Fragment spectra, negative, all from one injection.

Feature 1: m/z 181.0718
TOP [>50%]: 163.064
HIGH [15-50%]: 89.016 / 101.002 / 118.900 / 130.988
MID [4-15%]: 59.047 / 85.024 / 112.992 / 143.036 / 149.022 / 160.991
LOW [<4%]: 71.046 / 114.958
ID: Best ion formula, uncertain: C6H13O6-. This scan alone may not settle the call. Much of the strong signal is not assigned to this ion. The spectrum may be mixed. Retention 1037 s. Energy setting: 35.

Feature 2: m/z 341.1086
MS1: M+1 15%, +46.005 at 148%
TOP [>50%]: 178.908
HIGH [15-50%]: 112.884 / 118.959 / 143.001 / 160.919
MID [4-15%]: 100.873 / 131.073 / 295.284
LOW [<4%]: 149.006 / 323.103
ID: Best ion formula, uncertain: C12H21O11-. This scan alone may not settle the call. Much of the strong signal is not assigned to this ion. Retention 1034 s. Energy setting: 35.

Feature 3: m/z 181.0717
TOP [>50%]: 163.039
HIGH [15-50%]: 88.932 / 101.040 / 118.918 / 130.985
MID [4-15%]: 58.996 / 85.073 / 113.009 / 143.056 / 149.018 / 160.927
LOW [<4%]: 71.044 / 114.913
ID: Best ion formula, uncertain: C6H13O6-. Much of the strong signal is not assigned to this ion. The spectrum may be mixed. Retention 1040 s. Energy setting: 35.

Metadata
Listed for the study as a whole: Petroselinum crispum, blank sample
Mass spectrometer: LTQ-FT (Thermo Fisher Scientific)
Sample: tissue: shoot; treatment: greenhouse grown, 15N labeled; cultivar: Paramount
Data set: LC-MS analysis of parsley
